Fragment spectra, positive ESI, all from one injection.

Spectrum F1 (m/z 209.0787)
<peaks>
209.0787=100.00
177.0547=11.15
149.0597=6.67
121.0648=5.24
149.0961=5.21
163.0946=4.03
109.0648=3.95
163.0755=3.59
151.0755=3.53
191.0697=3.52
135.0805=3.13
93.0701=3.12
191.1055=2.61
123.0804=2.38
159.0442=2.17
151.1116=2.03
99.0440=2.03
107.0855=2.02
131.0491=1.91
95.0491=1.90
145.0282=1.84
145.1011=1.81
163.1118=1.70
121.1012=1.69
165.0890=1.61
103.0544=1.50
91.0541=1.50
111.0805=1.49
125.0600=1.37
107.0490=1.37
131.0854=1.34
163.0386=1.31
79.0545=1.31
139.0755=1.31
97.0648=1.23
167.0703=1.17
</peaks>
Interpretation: Ion C9H14NaO4+, likely [M+Na]+ of C9H14O4; structure open. This ion alone may not settle the call. Observed at 0.8 min.
Peak formulas, by exact mass: 79.0545 C6H7+; 91.0541 C7H7+; 93.0701 C7H9+; 95.0491 C6H7O+; 97.0648 C6H9O+; 99.0440 C5H7O2+; 103.0544 C8H7+; 107.0490 C7H7O+; 107.0855 C8H11+; 109.0648 C7H9O+; 111.0805 C7H11O+ (C2H3NaO3 lost); 121.0648 C8H9O+ (CH5NaO3 lost); 125.0600 C7H9O2+ (C2H5NaO2 lost); 131.0491 C9H7O+ (H7NaO3 lost); 139.0755 C8H11O2+ (CH3NaO2 lost); 149.0597 C9H9O2+ (H5NaO2 lost); 151.0755 C9H11O2+ (H3NaO2 lost); 165.0890 C8H14NaO2+ (CO2 lost); 167.0703 C9H11O3+ (H3NaO lost); 209.0787 C9H14NaO4+ (precursor)

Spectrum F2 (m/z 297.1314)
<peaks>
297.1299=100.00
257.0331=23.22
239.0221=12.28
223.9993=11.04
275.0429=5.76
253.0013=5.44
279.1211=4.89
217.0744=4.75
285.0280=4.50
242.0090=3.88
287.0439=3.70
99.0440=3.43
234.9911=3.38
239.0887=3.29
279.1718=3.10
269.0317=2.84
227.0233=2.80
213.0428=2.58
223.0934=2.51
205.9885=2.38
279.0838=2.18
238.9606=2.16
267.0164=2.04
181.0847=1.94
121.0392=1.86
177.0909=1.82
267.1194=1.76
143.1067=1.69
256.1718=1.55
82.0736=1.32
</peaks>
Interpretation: Tentative composition C13H22NaO6+. This ion alone may not settle the call. Observed at 0.8 min.

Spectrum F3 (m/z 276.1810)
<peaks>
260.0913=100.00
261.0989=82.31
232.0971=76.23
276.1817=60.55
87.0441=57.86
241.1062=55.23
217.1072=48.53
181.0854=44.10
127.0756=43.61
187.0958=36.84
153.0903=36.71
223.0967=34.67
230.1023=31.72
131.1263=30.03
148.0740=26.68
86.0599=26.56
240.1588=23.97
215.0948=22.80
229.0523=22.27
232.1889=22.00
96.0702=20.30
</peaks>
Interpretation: The ion is C13H26NO5+. A better scan would help confirm this. Observed at 0.8 min.

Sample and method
Species named by the depositors: Homo sapiens
Mass spectrometer: Q Exactive
Extract: ethanol
Setting: house
Material: surface swab
Dataset: Homechem LCMS data
